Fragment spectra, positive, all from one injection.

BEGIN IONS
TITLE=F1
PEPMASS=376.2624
125.0701 1
126.0562 3 C6H8NO2+
208.1449 8 C11H18N3O+
209.1294 29 C11H17N2O2+
210.1134 5 C11H16NO3+
210.1340 5
218.1289 13 C12H16N3O+
219.1147 4 C12H15N2O2+
220.1193 1
274.1933 2
275.1757 11 C16H23N2O2+
276.1776 2
292.2018 40 C16H26N3O2+
293.1880 20
294.1887 4
302.1874 40 C17H24N3O2+
303.1944 5 C19H27O3+
331.2146 1
343.2087 1
344.2308 1
358.2459 4 C21H32N3O2+
376.2592 100 precursor
END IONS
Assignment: Tentatively CC(C)(C)C(=O)Nc1cc(NC(=O)C(C)(C)C)cc(NC(=O)C(C)(C)C)c1 or a related isomer (C21H33N3O3, [M+H]+). Likely class: Benzene and substituted derivatives. Retention 5.3 min.
Ranked candidates for C21H33N3O3 [M+H]+: CC(C)(C)C(=O)Nc1cc(NC(=O)C(C)(C)C)cc(NC(=O)C(C)(C)C)c1 (41%); something else (59%)

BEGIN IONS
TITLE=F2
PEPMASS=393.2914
209.1294 6 C11H17N2O2+
275.1730 6 C16H23N2O2+
292.2047 6 C16H26N3O2+
293.1858 8 C16H25N2O3+
294.1877 3
302.1891 18
337.2069 4
359.2502 3
376.2592 100 C21H34N3O3+
377.2605 20
378.2720 4
END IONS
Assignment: Tentatively CC(C)(C)C(=O)Nc1cc(NC(=O)C(C)(C)C)cc(NC(=O)C(C)(C)C)c1 or a related isomer (C21H33N3O3, [M+NH4]+). Likely class: Benzene and substituted derivatives. Retention 5.3 min.
Ranked candidates for C21H33N3O3 [M+NH4]+: CC(C)(C)C(=O)Nc1cc(NC(=O)C(C)(C)C)cc(NC(=O)C(C)(C)C)c1 (38%); N-[3,5-bis(2-methylbutanoylamino)phenyl]-2-methylbutanamide, CCC(C)C(=O)Nc1cc(NC(=O)C(C)CC)cc(NC(=O)C(C)CC)c1 (5%); something else (57%)

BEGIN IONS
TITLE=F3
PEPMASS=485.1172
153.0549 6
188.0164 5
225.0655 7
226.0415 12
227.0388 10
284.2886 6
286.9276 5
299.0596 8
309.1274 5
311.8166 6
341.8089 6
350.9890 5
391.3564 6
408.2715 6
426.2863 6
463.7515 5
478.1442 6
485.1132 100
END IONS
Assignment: Best ion formula, uncertain: C23H21F3N2NaO3S+. Another ion of the same compound would help confirm this. Retention 10.0 min.

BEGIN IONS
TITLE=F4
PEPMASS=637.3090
147.1180 9 C11H15+
239.0502 6
337.0241 47
338.0237 4
393.0863 45 C15H23O8P2+
394.0928 9
469.1185 12 C21H27O8P2+
525.1819 43 C25H35O8P2+
526.1826 12
581.2417 100 C29H43O8P2+
582.2488 31
583.2604 4
637.3037 31 precursor
END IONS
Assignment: Best ion formula, uncertain: C33H51O8P2+. Retention 11.4 min.
Ranked candidates for C33H50O8P2 [M+H]+: CC(C)(C)c1ccc(OP2(=O)OCC3(CO2)COP(=O)(Oc2ccc(C(C)(C)C)cc2C(C)(C)C)OC3)c(C(C)(C)C)c1 (47%); something else (53%)

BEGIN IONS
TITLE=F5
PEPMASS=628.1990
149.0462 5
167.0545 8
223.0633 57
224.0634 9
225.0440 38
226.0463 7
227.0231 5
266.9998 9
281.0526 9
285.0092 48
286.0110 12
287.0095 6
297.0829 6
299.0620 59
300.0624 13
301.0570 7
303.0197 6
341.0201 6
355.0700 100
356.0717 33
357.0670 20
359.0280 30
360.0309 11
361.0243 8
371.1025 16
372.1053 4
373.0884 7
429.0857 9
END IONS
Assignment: Reads as siloxane background ion. Retention 13.2 min.

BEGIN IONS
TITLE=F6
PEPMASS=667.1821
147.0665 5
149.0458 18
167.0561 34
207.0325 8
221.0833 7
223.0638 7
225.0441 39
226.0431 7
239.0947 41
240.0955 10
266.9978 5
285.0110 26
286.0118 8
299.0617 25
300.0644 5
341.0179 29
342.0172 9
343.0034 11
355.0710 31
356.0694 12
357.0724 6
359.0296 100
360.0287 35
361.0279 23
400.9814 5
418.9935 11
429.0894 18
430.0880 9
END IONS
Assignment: Reads as siloxane background ion. Retention 14.4 min.

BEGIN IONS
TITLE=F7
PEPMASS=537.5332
109.1026 3
209.0489 3
213.1073 3
213.1373 3
256.2574 4
281.2948 13 C18H37N2+
282.2223 3
282.2790 100 C18H36NO+
283.2800 30
284.2917 3
299.3066 25 C18H39N2O+
336.7999 4
365.1847 5
END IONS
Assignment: Tentatively N-[2-(hexadecanoylamino)ethyl]hexadecanamide, CCCCCCCCCCCCCCCC(=O)NCCNC(=O)CCCCCCCCCCCCCCC or a related isomer (C34H68N2O2, [M+H]+). Likely class: Fatty Acyls. Retention 15.1 min.
Ranked candidates for C34H68N2O2 [M+H]+: N-[2-(hexadecanoylamino)ethyl]hexadecanamide, CCCCCCCCCCCCCCCC(=O)NCCNC(=O)CCCCCCCCCCCCCCC (48%); something else (52%)

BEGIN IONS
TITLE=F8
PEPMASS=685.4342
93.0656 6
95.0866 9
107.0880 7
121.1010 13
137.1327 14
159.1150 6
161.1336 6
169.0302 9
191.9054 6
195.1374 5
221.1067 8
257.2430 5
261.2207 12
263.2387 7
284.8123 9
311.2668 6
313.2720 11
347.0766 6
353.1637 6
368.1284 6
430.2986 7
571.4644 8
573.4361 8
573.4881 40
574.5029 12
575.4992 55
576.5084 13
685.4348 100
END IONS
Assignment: Composition C42H63NaO4P+; not identified further. Another ion of the same compound would help confirm this. Retention 15.5 min.

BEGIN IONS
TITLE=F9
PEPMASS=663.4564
383.1419 9 C22H24O4P+
439.2025 45 C26H32O4P+
440.2040 13
495.2653 100 C30H40O4P+
496.2678 34
497.2717 7
551.3272 55 C34H48O4P+
552.3293 22
553.3270 4
607.3885 29 C38H56O4P+
608.3898 10
663.4553 10 precursor
END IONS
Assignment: Likely Tris(2,4-di-tert-butylphenyl)phosphate, CC(C)(C)c1ccc(OP(=O)(Oc2ccc(C(C)(C)C)cc2C(C)(C)C)Oc2ccc(C(C)(C)C)cc2C(C)(C)C)c(C(C)(C)C)c1 (C42H63O4P, [M+H]+). Likely class: Organic phosphoric acids and derivatives. Retention 15.6 min.
Ranked candidates for C42H63O4P [M+H]+: Tris(2,4-di-tert-butylphenyl)phosphate, CC(C)(C)c1ccc(OP(=O)(Oc2ccc(C(C)(C)C)cc2C(C)(C)C)Oc2ccc(C(C)(C)C)cc2C(C)(C)C)c(C(C)(C)C)c1 (84%); something else (16%)

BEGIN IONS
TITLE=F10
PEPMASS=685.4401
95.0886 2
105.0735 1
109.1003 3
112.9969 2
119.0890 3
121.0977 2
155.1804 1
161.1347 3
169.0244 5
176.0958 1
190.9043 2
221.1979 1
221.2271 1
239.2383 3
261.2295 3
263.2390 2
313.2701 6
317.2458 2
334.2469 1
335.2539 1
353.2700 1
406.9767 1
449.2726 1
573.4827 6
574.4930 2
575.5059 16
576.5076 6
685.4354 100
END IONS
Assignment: Best ion formula, uncertain: C37H66O9P+. A better scan would help confirm this. Retention 15.6 min.

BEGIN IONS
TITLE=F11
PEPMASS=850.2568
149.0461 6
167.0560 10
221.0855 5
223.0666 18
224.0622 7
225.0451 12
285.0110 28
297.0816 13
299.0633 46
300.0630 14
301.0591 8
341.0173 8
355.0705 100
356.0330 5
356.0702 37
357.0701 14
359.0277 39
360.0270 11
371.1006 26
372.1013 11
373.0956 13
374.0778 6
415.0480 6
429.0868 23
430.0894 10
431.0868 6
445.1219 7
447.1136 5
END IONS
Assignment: Reads as siloxane background ion. Retention 16.2 min.

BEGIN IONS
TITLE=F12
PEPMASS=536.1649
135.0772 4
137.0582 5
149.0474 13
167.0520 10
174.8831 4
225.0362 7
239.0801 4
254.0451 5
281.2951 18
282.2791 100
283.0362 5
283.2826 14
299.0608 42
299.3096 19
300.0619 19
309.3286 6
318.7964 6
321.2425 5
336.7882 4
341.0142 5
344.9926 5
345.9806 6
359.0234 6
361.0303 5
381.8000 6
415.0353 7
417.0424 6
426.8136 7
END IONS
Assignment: Reads as siloxane background ion. A better scan would help confirm this. Retention 16.4 min.

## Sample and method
Instrument: maXis
Sample metadata: run type: blank
Dataset: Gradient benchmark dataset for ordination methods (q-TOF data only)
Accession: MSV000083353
